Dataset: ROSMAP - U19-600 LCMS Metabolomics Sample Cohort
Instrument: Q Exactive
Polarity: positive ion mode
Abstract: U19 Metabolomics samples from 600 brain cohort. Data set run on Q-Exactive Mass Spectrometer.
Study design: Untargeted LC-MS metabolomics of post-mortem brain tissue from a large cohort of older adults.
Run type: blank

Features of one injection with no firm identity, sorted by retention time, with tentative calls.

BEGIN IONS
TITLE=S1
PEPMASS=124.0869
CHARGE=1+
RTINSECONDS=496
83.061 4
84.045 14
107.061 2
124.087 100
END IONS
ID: Composition C6H10N3+; not identified further.

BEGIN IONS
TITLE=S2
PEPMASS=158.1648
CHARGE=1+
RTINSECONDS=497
70.066 25 C4H8N+ loss of C4H12N2
72.081 100 C4H10N+ loss of C4H10N2
87.092 7 C4H11N2+ loss of C4H9N
90.977 9
98.097 63 C6H12N+ loss of C2H8N2
100.112 6 C6H14N+ loss of C2H6N2
115.123 8 C6H15N2+ loss of C2H5N
117.959 12
141.138 18 C8H17N2+ loss of NH3
158.165 9 C8H20N3+ precursor
END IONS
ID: Tentatively 1,4,7-Triazacycloundecane, C1CCNCCNCCNC1 (C8H19N3, [M+H]+). Likely class: Organonitrogen compounds. Confidence 0.50.
Possible structures for C8H19N3 [M+H]+ (probability): 1,4,7-Triazacycloundecane, C1CCNCCNCCNC1 50%; 1,4,8-triazacycloundecane, C1CNCCCNCCNC1 5%; not listed 45%

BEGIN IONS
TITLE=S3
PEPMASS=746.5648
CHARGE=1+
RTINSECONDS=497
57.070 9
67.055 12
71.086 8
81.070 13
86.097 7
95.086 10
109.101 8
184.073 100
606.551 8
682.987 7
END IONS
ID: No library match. No formula scored well.

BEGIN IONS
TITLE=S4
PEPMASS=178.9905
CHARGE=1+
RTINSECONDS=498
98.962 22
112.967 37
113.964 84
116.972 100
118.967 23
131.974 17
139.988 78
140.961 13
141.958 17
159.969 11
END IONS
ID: Reads as inorganic or metal-containing ion. Confidence 0.80.

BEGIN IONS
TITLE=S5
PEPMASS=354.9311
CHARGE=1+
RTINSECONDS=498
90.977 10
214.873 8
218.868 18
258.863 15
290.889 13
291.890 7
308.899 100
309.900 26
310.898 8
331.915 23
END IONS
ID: Reads as inorganic or metal-containing ion. Confidence 0.80.

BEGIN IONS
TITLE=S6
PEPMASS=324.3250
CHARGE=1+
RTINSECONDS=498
55.055 26 C4H7+
57.071 28 C4H9+
69.070 41 C5H9+
83.086 38 C6H11+
97.101 39 C7H13+
111.117 22 C8H15+
243.884 23
261.894 52
282.315 35 C19H40N+ loss of C2H2O
324.325 100 C21H42NO+ precursor
END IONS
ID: Best ion formula, uncertain: C21H42NO+. Confidence 0.84.
Possible structures for C21H41NO [M+H]+ (probability): CCCCCCCCC=CCCCCCCCCCNC(C)=O (in silico) 11%; not listed 89%

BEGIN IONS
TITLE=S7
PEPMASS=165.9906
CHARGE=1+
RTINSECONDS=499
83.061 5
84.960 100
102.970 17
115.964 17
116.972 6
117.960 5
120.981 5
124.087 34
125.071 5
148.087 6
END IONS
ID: Reads as inorganic or metal-containing ion. This scan alone may not settle the call. Confidence 0.78.

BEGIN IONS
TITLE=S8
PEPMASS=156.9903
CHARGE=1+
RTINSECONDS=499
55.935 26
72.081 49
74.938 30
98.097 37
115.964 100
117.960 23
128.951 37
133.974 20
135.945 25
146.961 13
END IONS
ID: Reads as inorganic or metal-containing ion. This scan alone may not settle the call. Confidence 0.78.

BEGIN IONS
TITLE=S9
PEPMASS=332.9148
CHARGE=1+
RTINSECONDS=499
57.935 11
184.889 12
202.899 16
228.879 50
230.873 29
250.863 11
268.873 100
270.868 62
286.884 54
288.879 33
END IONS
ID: Reads as inorganic or metal-containing ion. Confidence 0.80.

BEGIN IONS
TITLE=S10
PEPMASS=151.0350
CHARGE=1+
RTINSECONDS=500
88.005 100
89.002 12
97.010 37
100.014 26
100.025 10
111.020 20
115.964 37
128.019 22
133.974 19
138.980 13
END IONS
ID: Probably not a sample metabolite as such: magnesium adduct ion, MgC5H7N2O2+. This scan alone may not settle the call. Confidence 0.77.

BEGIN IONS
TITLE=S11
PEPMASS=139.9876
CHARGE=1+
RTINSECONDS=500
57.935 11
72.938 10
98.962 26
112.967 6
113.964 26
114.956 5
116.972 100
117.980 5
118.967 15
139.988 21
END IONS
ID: Reads as inorganic or metal-containing ion. Confidence 0.80.

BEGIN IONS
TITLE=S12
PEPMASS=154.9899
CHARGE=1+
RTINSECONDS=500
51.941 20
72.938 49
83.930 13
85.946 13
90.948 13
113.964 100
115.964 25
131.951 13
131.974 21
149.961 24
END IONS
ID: Reads as inorganic or metal-containing ion. Confidence 0.80.

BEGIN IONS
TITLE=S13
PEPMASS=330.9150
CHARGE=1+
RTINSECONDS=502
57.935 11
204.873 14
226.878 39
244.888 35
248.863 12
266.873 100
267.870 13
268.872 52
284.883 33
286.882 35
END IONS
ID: Reads as inorganic or metal-containing ion. Confidence 0.80.

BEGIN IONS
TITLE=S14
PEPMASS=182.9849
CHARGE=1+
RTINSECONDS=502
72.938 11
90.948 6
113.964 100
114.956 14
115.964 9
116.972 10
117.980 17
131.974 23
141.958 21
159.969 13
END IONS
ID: Reads as inorganic or metal-containing ion. Confidence 0.80.

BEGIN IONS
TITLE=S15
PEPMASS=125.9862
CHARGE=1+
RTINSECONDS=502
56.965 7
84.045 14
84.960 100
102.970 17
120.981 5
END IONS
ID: Probably not a sample metabolite as such: calcium adduct ion, CaC3H4NO2+. Confidence 0.65.

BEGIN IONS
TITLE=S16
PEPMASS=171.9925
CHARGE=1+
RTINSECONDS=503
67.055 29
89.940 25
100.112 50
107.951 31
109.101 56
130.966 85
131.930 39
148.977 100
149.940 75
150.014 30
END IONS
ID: Probably not a sample metabolite as such: iron adduct ion, FeC4H8N2O2+. Confidence 0.95.

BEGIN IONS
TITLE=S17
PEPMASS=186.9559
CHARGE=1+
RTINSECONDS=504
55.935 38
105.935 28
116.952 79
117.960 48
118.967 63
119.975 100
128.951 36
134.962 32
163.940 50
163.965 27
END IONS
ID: Reads as inorganic or metal-containing ion. Confidence 0.80.

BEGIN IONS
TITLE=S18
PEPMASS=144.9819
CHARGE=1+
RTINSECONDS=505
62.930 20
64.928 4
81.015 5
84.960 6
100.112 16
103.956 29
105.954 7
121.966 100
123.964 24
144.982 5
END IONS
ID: Reads as inorganic or metal-containing ion. Confidence 0.80.

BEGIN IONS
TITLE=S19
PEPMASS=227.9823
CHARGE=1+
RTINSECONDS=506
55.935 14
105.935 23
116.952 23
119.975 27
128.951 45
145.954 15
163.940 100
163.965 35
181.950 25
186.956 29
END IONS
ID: Reads as inorganic or metal-containing ion. Confidence 0.80.

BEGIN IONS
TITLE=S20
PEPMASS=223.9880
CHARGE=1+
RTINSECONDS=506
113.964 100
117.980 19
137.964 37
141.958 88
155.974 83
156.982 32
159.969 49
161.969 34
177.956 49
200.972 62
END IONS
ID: Reads as inorganic or metal-containing ion. Confidence 0.80.

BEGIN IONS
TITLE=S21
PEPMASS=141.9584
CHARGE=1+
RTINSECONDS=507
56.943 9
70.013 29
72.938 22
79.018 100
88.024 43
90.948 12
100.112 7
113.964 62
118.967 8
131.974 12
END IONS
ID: Reads as inorganic or metal-containing ion. Confidence 0.80.

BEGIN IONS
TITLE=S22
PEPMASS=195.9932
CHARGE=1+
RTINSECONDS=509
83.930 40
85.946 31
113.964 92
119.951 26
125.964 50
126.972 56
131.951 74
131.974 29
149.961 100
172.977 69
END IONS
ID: Reads as inorganic or metal-containing ion. Confidence 0.80.

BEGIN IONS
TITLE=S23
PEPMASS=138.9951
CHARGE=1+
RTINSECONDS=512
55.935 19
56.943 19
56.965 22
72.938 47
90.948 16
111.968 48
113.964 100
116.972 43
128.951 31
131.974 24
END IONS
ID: Reads as inorganic or metal-containing ion. Confidence 0.80.

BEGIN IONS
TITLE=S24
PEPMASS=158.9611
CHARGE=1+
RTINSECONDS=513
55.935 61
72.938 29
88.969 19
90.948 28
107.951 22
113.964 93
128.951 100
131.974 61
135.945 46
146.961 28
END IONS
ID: Reads as inorganic or metal-containing ion. Confidence 0.80.

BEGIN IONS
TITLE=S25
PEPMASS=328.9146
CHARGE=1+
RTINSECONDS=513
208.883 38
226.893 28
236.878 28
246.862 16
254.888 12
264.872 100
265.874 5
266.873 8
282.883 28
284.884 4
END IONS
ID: Reads as inorganic or metal-containing ion. Confidence 0.80.

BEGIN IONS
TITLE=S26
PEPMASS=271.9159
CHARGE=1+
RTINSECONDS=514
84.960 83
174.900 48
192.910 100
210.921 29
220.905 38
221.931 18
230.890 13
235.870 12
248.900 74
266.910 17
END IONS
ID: Reads as inorganic or metal-containing ion. Confidence 0.80.

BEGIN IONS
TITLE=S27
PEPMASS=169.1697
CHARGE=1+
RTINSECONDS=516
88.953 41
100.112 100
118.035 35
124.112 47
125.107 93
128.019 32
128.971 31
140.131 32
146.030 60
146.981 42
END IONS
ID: Best ion formula, uncertain: C10H21N2+. This spectrum alone may not be enough to confirm it. Some main peaks are unassigned, so the spectrum may be mixed.

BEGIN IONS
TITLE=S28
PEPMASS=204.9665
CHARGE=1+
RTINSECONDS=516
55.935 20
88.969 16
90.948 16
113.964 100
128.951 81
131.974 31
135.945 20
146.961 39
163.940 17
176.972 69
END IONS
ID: Reads as inorganic or metal-containing ion. Confidence 0.80.

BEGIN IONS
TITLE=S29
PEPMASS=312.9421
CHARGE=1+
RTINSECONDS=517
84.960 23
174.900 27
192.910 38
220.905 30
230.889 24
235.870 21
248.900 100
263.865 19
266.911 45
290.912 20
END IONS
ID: Reads as inorganic or metal-containing ion. Confidence 0.80.

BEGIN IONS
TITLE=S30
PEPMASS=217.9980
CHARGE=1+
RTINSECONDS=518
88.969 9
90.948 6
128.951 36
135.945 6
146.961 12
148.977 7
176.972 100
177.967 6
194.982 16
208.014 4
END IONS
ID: Reads as inorganic or metal-containing ion. Confidence 0.80.
